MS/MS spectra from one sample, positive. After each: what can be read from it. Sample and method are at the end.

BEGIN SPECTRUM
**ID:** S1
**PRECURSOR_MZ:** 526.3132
509.303;342 508.302;1000[C31H42NO5+ (H2O lost)]
491.297;174 490.292;542[C31H40NO4+ (2 H2O lost)]
472.282;114[C31H38NO3+ (3 H2O lost)] 355.260;299[C24H35O2+ (C7H9NO4 lost)]
338.254;139 337.250;655[C24H33O+ (C7H11NO5 lost)]
335.234;107[C24H31O+ (C7H13NO5 lost)] 320.243;90
319.238;233 241.157;112[C17H21O+]
236.090;355[C12H14NO4+] 227.176;98
227.141;144[C16H19O+] 218.079;167
217.157;98[C15H21O+] 213.162;168[C16H21+]
211.147;91[C16H19+] 201.160;99
199.147;228[C15H19+] 191.140;137
189.127;112[C13H17O+] 185.130;116
177.125;144 175.110;146[C12H15O+]
173.130;171 161.131;177[C12H17+]
159.116;199[C12H15+] 157.100;89[C12H13+]
154.050;117[C7H8NO3+] 147.116;169[C11H15+]
145.100;134[C11H13+] 136.040;188[C7H6NO2+]
135.117;116[C10H15+] 133.101;88[C10H13+]
END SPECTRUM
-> Tentative composition C31H44NO6+. Likely class: Steroids and steroid derivatives. (p = 0.68). Retention 6.1 min.
Chance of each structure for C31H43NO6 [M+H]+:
- CC(CCC(=O)Nc1ccc(O)c(C(=O)O)c1)C1CCC2C3C(O)CC4CC(=O)CCC4(C)C3CCC12C (in silico) (0.17)
- other (0.83)

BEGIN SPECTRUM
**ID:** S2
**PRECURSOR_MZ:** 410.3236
358.280;385 357.277;1000[C24H37O2+ (2 H2O + NH3 lost)]
339.263;108 301.212;100
275.197;301 261.181;99
257.226;103 248.171;114
247.164;225 235.167;155
229.194;275 221.152;236[C14H21O2+ (C10H23NO2 lost)]
217.191;155 216.187;100[C16H24+•]
215.176;538 207.138;145[C13H19O2+]
203.179;189[C15H23+] 201.164;196[C15H21+]
195.137;411[C12H19O2+] 193.121;114[C12H17O2+]
189.160;195 187.152;108
177.123;332 176.146;107
175.146;409 161.132;531[C12H17+]
149.132;305[C11H17+] 147.116;502[C11H15+]
145.102;122[C11H13+] 135.115;507
133.099;422 121.100;249[C9H13+]
119.086;176[C9H11+] 109.101;226[C8H13+]
107.086;240[C8H11+] 105.071;314[C8H9+]
END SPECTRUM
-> [M+NH4]+ of C24H40O4; probably Deoxycholic acid, CC(CCC(=O)O)C1CCC2C3CCC4CC(O)CCC4(C)C3CC(O)C12C or a near isomer. Likely class: Steroids and steroid derivatives. (p = 0.84). Retention 6.2 min.
Chance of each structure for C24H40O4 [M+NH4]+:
- Deoxycholic acid, CC(CCC(=O)O)C1CCC2C3CCC4CC(O)CCC4(C)C3CC(O)C12C (0.28)
- Hyodeoxycholic acid, CC(CCC(=O)O)C1CCC2C3CC(O)C4CC(O)CCC4(C)C3CCC12C (0.12)
- ChenoDeoxyCholic acid, CC(CCC(=O)O)C1CCC2C3C(O)CC4CC(O)CCC4(C)C3CCC12C (0.08)
- 3beta,4beta-Dihydroxy-5beta-cholan-24-oic acid, CC(CCC(=O)O)C1CCC2C3CCC4C(O)C(O)CCC4(C)C3CCC12C (0.07)
- CC(CCC(=O)O)C1CCC2C3CCC4CCC(O)C(O)C4(C)C3CCC12C (0.05)
- other (0.40)

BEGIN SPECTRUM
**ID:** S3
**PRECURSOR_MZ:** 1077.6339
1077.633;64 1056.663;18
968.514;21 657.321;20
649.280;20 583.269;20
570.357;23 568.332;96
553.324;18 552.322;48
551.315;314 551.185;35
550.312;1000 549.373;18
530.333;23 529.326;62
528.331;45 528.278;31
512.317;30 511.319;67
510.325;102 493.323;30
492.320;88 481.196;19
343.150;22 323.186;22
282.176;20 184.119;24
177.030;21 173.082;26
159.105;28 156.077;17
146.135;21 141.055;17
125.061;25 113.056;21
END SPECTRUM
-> Tentative composition C62H90N2NaO12+. Some main peaks are unassigned, so the spectrum may be mixed. Retention 6.4 min.

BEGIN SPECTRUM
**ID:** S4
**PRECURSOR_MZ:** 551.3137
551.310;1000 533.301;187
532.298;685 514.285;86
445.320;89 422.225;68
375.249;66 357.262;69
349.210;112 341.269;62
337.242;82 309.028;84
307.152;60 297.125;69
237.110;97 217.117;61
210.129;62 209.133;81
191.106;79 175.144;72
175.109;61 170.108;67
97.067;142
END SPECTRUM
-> Tentative composition C31H45NNaO6+. The selected precursor is its M+1 isotope peak. (p = 0.62). Retention 6.4 min.

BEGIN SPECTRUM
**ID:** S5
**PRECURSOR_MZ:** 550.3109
550.312;1000 548.310;14
548.269;16 546.260;12
535.238;13 534.304;23
533.310;53[C31H44NNaO5+•] 532.301;177[C31H43NNaO5+ (H2O lost)]
514.335;15 514.302;22
507.317;17 494.318;22
492.309;25 469.281;13
397.288;17 383.211;15
381.148;14 349.194;12
310.164;12[C16H24NO5+] 235.129;13[C12H20NaO3+]
226.168;21 215.172;12
215.107;13[C14H15O2+] 199.143;15
197.133;13[C15H17+] 196.099;12
195.097;16[C9H16NaO3+] 191.101;15
186.139;15 183.103;15
145.047;14[C4H10NaO4+] 141.090;13[C8H13O2+]
140.080;13 137.055;27
134.102;17 113.066;14
END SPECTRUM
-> C31H45NNaO6+; most likely C31H45NO6 as [M+Na]+. No structure assigned. This scan alone may not settle the call. (p = 0.70). Retention 6.5 min.

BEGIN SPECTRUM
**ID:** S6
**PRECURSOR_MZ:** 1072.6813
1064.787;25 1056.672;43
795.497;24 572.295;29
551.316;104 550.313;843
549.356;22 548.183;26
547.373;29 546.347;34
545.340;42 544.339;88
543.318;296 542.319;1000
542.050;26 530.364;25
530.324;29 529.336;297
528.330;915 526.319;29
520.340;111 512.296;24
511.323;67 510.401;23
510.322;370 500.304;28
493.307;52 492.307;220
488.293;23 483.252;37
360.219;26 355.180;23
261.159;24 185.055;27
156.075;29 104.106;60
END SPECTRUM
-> Tentative composition C62H94N3O12+. This ion alone may not settle the call. Some main peaks are unassigned, so the spectrum may be mixed. Retention 6.5 min.

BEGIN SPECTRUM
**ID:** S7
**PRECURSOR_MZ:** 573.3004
573.294;53 451.152;33
392.070;27 314.278;154
313.271;1000[C19H37O3+] 303.201;36
280.164;34 261.108;27
261.038;68 253.103;35
239.236;79[C16H31O+] 238.112;26
225.121;30 217.123;30
209.109;44 197.141;31
193.089;42 184.119;33
183.095;29 179.060;29
173.021;49[C3H10O6P+] 167.110;35
166.115;27 166.094;33
164.076;31 155.008;173
138.054;35 123.040;85
109.099;75 107.078;31
105.063;35 99.076;40
99.047;37 98.988;73
77.040;36
END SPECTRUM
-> Tentatively the lipid LPI 16:0 (C25H49O12P, [M+H]+). This scan alone may not settle the call. (p = 0.68). Retention 6.5 min.

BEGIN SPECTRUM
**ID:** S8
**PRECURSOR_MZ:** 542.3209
542.313;172 509.314;110
493.311;187 492.306;1000[C24H47NO7P+ (C4H2 lost)]
490.298;155 484.259;243[C25H41O7P+•]
483.251;789[C25H40O7P+ (C3H9N lost)] 382.209;94
339.265;322 337.252;222
330.168;97[C12H29NO7P+] 321.257;324
319.236;74 295.237;109[C15H36O3P+]
245.190;77[C17H25O+] 239.174;107
236.091;117[C12H14NO4+] 231.179;90
229.156;138[C16H21O+] 215.178;268[C16H23+]
211.149;129[C16H19+] 203.183;151
201.163;74[C15H21+] 184.072;562[C5H15NO4P+]
177.165;132 177.123;117
176.993;122 173.132;165[C13H17+]
165.090;158[C10H13O2+] 162.095;82
161.135;160 154.049;78[C7H8NO3+]
146.981;324 135.116;165[C10H15+]
123.115;106[C9H15+] 104.107;497[C5H14NO+]
END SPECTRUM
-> Tentatively the lipid LPC 20:5 (C28H48NO7P, [M+H]+). (p = 0.59). Retention 6.5 min.

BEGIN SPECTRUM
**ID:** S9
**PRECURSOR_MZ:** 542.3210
508.307;207 492.307;725[C24H47NO7P+ (C4H2 lost)]
491.334;85 491.300;118
490.292;283[C24H45NO7P+ (C4H4 lost)] 484.252;105
483.247;258[C25H40O7P+ (C3H9N lost)] 410.226;82
355.261;95 339.267;372
338.252;169 337.250;346[C17H38O4P+]
321.189;82 319.239;163[C17H36O3P+]
299.161;82[C12H28O6P+] 245.037;81
243.166;83 241.199;105
236.088;234 229.193;107[C17H25+]
215.190;135 215.169;131
215.144;85 203.141;92[C14H19O+]
199.152;110 197.075;90
189.126;95[C13H17O+] 185.128;114
184.072;1000[C5H15NO4P+] 177.120;80
175.147;143[C13H19+] 161.132;93[C12H17+]
159.119;106 147.081;85[C10H11O+]
146.980;89 104.107;297[C5H14NO+]
END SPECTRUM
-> Tentative composition C28H49NO7P+. Likely class: Glycerophospholipids. (p = 0.82). Retention 6.5 min.

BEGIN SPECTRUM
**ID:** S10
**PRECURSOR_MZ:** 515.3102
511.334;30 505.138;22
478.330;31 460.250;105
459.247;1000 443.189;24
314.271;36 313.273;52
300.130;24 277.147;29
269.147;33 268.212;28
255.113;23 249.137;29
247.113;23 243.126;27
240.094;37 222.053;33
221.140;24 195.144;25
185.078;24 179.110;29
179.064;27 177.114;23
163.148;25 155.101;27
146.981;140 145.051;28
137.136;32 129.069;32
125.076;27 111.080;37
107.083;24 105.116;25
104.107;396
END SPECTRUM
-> Precursor loses C4H8 to 459.247. Fragments with one fitting formula: 104.107 C5H14NO+. Retention 6.7 min.

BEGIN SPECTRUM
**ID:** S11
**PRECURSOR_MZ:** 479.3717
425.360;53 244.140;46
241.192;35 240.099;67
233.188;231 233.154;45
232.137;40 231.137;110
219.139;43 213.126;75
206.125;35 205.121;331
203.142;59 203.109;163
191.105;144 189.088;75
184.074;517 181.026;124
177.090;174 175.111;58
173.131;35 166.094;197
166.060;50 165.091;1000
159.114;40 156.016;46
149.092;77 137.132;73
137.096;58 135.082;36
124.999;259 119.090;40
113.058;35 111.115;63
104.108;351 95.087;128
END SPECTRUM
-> Fragments with one fitting formula: 111.115 C8H15+, 104.108 C5H14NO+. Retention 7.0 min.

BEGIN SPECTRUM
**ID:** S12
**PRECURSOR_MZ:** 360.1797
215.083;23 164.076;34
163.074;434[C10H11O2+ (C10H15NO3 lost)] 146.018;21
139.075;26 135.110;21
125.061;27 123.087;27
121.101;25 107.084;70[C8H11+]
106.036;152 105.033;1000[C7H5O+]
END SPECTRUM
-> Tentative composition C20H26NO5+. (p = 0.63). Retention 7.1 min.
Chance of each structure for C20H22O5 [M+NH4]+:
- Di(propylene glycol) dibenzoate, CC(COCC(C)OC(=O)c1ccccc1)OC(=O)c1ccccc1 (0.29)
- 2-(2-benzoyloxypropoxy)propyl benzoate, CC(COC(=O)c1ccccc1)OCC(C)OC(=O)c1ccccc1 (0.19)
- 2-(1-benzoyloxypropan-2-yloxy)propyl benzoate, CC(COC(=O)c1ccccc1)OC(C)COC(=O)c1ccccc1 (0.06)
- 3-(3-benzoyloxypropoxy)propyl benzoate, O=C(OCCCOCCCOC(=O)c1ccccc1)c1ccccc1 (0.04)
- other (0.42)

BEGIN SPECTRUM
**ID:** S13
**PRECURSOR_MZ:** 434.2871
416.288;118 346.211;59
334.197;63 306.171;97[C17H24NO4+ (C8H16O lost)]
288.159;78[C17H22NO3+ (C8H18O2 lost)] 278.134;116
264.122;260[C14H18NO4+ (C11H22O lost)] 263.236;97[C18H31O+ (C7H9NO4 lost)]
262.110;85 260.126;154[C15H18NO3+ (C10H22O2 lost)]
258.108;69 250.106;154[C13H16NO4+ (C12H24O lost)]
247.112;54 245.222;55
236.095;96 232.097;198[C13H14NO3+]
222.072;78 218.080;223[C12H12NO3+]
204.065;187[C11H10NO3+] 180.028;208[C8H6NO4+]
175.150;133 155.052;53
154.050;345[C7H8NO3+] 153.035;83
152.033;560[C7H6NO3+] 147.119;61
137.042;55 136.039;1000[C7H6NO2+]
134.023;61[C7H4NO2+] 133.099;144
121.099;84 119.084;57
109.100;147[C8H13+] 107.082;53
95.085;107[C7H11+] 93.068;68
END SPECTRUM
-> C25H40NO5+; most likely C25H39NO5 as [M+H]+. No structure assigned. Likely class: Benzene and substituted derivatives. (p = 0.90). Retention 7.1 min.

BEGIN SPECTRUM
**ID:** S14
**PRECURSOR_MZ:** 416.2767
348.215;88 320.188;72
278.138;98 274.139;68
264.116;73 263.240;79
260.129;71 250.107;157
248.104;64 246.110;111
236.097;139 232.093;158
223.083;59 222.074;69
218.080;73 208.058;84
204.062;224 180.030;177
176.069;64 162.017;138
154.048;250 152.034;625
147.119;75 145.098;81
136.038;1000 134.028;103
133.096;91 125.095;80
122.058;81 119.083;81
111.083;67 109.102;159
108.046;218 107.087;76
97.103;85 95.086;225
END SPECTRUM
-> Fragments with one fitting formula: 133.096 C5H13N2O2+, 109.102 C8H13+, 95.086 C7H11+. Retention 7.1 min.

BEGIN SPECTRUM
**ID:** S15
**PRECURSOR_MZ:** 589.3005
589.304;51[precursor] 587.382;29
465.220;42 464.226;90
443.279;30 408.121;30
365.129;62 343.210;29
343.175;35 331.161;27
317.168;29 303.164;221[C12H23N4O5+]
301.148;62[C12H21N4O5+] 300.138;211
299.135;1000[C12H19N4O5+] 284.112;28
277.174;26 272.151;30
239.125;28 238.128;44[C9H20NO6+]
209.078;55[C6H13N2O6+] 208.125;29
193.081;26 191.141;39
182.111;31 181.100;100[C14H13+]
180.100;528 179.095;41
169.063;30 139.078;53
138.129;37 137.097;27
127.113;27 125.092;37
123.044;36 94.055;32
END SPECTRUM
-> Tentatively C=CC1=C(C)C(Cc2[nH]c(Cc3[nH]c(C=C4NC(=O)C(C)=C4CC)c(C)c3CCC(=O)O)c(CCC(=O)O)c2C)NC1=O or a related isomer (C33H40N4O6, [M+H]+). Likely class: Tetrapyrroles and derivatives. (p = 0.51). Retention 7.2 min.

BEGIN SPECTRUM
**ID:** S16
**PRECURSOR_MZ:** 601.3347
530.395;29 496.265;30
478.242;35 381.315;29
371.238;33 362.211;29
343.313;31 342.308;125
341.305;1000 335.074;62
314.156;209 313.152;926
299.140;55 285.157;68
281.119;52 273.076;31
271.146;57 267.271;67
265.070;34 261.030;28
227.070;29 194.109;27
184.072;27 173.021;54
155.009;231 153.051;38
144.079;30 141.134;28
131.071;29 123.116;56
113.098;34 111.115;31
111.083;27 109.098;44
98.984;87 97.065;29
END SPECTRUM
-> Likely the lipid LPI 18:0 (C27H53O12P, [M+H]+). Retention 7.2 min.

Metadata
Organisms in the study include: Homo sapiens, Bacteria
Instrument: Orbitrap Fusion
Study design: Fecal samples from patients with ulcerative colitis of varying endoscopic severity were profiled by metabolomics and TMT metaproteomics. The design compares severity groups (UC 1 to 5) based on clinical endoscopic scores.
Preparation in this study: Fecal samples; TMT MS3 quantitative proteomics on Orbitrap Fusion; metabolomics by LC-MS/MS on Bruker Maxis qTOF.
Data set: UC Severity Multiomics MSV000082094
Repository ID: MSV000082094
